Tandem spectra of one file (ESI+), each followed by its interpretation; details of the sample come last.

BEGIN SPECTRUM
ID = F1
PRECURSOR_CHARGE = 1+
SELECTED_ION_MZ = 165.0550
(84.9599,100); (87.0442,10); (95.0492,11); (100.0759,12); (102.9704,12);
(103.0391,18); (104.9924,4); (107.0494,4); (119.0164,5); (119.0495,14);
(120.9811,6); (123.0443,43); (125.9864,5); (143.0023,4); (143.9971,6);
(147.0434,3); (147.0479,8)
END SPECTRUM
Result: Ion formula C9H9O3+; adduct and structure open. Some main peaks are unassigned, so the spectrum may be mixed. RT = 0.4 min

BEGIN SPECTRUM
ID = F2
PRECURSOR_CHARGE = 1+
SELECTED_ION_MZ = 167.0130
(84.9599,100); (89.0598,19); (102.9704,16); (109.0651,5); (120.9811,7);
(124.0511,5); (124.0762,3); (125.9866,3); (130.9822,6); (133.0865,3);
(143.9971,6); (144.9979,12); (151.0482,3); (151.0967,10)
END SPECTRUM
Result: Likely inorganic or metal-containing ion. (p = 0.80). RT = 0.4 min

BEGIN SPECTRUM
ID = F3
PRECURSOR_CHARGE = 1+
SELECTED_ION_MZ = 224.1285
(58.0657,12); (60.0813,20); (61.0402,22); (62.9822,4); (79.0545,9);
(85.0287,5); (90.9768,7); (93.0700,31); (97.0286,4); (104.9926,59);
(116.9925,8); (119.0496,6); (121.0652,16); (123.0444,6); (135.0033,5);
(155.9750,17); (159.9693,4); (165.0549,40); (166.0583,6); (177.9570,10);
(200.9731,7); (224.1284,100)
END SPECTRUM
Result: Ion formula probably C12H18NO3+. RT = 0.4 min

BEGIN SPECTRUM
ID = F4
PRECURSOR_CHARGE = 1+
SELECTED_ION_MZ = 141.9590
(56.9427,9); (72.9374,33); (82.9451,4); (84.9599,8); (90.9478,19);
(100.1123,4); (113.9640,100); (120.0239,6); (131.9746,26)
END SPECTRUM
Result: Likely inorganic or metal-containing ion. (p = 0.80). RT = 0.4 min

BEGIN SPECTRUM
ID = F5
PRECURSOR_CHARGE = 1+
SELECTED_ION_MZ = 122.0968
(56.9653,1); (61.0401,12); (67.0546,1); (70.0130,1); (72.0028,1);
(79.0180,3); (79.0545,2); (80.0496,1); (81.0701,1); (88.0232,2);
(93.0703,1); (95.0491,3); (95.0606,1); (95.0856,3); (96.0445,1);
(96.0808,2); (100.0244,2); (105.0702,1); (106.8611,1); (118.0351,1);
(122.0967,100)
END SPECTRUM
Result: Ion formula probably C8H12N+. A better scan would help confirm this. RT = 0.4 min

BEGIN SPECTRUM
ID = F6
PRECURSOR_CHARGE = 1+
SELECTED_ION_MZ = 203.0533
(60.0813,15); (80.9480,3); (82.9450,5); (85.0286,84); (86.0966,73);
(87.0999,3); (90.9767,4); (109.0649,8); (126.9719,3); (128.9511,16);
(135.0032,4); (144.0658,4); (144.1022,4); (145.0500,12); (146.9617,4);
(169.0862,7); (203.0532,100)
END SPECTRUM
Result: Small ions: 85.0286 C4H5O2+. Commonly read as 85.0286 (the acylcarnitine marker), though other structures fit. Formula: undetermined. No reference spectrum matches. RT = 0.4 min

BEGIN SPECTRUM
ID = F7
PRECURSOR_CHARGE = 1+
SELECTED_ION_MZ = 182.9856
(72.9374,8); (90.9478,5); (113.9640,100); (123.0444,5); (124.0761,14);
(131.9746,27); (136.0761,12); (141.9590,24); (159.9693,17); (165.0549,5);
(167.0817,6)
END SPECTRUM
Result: Likely inorganic or metal-containing ion. (p = 0.80). RT = 0.4 min

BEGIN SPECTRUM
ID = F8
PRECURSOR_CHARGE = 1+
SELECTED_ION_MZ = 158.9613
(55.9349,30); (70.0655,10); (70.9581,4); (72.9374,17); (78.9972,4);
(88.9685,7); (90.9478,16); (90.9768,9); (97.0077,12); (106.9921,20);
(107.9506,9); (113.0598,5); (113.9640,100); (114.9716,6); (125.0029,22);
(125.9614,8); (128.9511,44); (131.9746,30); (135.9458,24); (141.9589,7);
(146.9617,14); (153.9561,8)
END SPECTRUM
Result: Likely inorganic or metal-containing ion. (p = 0.80). RT = 0.4 min

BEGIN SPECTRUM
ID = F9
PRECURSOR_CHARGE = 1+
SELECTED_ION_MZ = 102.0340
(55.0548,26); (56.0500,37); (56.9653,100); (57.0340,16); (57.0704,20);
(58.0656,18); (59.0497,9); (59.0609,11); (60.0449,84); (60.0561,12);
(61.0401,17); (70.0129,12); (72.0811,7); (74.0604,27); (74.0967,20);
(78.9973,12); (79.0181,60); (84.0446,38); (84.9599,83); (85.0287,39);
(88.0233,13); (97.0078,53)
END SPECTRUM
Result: Formula: undetermined. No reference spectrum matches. RT = 0.5 min

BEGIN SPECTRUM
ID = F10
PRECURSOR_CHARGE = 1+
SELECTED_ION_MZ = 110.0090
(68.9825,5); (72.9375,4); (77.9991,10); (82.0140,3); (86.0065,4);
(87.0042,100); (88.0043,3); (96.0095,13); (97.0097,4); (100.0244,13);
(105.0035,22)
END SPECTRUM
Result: Probably not a sample metabolite as such: magnesium adduct ion, MgC3H4NO2+. (p = 0.94). RT = 0.5 min

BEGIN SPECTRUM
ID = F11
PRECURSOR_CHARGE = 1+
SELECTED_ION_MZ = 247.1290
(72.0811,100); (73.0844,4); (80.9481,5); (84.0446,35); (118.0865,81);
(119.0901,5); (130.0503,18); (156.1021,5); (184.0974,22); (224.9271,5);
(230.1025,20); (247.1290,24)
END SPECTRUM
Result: [M+H]+ of C10H18N2O5, probably gamma-glutamylvaline, CC(C)C(NC(=O)CCC(N)C(=O)O)C(=O)O. Class: Carboxylic acids and derivatives. (p = 0.70). RT = 0.5 min.
Fragment ions: 247.1290 C10H19N2O5+ precursor | 230.1025 C10H16NO5+ (NH3 lost) | 184.0974 C9H14NO3+ (CH5NO2 lost) | 156.1021 C8H14NO2+ (C2H5NO3 lost) | 130.0503 C5H8NO3+ | 118.0865 C5H12NO2+ | 84.0446 C4H6NO+ | 72.0811 C4H10N+ valine immonium
Structure candidates for C10H18N2O5 [M+H]+, most likely first: gamma-glutamylvaline, CC(C)C(NC(=O)CCC(N)C(=O)O)C(=O)O, p=0.70 | 2-amino-5-[[(1S)-1-carboxybutyl]amino]-5-oxopentanoic acid, CCCC(NC(=O)CCC(N)C(=O)O)C(=O)O, p=0.04 | not listed, p=0.26

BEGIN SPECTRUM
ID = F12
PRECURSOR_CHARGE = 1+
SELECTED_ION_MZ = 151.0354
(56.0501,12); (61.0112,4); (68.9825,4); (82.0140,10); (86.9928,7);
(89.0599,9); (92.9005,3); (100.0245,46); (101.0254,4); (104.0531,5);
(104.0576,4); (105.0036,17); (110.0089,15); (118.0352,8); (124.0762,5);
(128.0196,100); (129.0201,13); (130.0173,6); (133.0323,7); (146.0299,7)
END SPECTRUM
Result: Probably not a sample metabolite as such: magnesium adduct ion, MgC5H7N2O2+. (p = 0.79). RT = 0.5 min

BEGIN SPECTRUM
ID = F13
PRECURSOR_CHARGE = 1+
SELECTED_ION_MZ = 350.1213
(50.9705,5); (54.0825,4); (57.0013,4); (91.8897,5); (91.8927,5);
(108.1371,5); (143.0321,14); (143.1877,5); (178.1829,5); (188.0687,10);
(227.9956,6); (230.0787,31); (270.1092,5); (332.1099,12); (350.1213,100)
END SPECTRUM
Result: Ion formula C15H21NNaO7+; adduct and structure open. A better scan would help confirm this. (p = 0.95). RT = 0.5 min.
Fragment ions: 350.1213 C15H21NNaO7+ precursor | 332.1099 C15H19NNaO6+ (H2O lost) | 230.0787 C11H13NNaO3+ | 188.0687 C9H11NNaO2+ | 143.0321 C4H8NaO4+

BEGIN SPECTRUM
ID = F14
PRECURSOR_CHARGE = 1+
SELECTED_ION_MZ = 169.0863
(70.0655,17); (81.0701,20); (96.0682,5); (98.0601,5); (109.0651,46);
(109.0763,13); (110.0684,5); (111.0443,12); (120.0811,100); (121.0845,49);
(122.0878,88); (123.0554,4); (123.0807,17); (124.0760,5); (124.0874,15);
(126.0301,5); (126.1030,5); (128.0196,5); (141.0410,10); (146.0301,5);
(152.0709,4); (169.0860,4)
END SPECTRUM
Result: Precursor loses CH2O2 to 123.0807, C2H4O2 to 109.0651. Small ions: 124.0874 C6H10N3+, 123.0807 C8H11O+, 120.0811 C8H10N+, 111.0443 C6H7O2+, 109.0763 C6H9N2+, 109.0651 C7H9O+, 81.0701 C6H9+. Commonly read as 120.0811 (phenylalanine immonium), though other structures fit. Formula: undetermined. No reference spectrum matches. RT = 0.5 min

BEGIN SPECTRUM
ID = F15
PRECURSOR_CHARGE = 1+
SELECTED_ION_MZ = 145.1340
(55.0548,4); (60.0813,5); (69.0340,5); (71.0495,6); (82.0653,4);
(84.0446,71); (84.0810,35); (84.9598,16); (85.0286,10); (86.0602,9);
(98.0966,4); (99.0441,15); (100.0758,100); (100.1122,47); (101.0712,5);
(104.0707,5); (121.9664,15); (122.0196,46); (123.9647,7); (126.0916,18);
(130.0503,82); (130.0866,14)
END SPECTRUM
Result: Ion formula probably C7H17N2O+. Some main peaks are unassigned, so the spectrum may be mixed. RT = 0.5 min
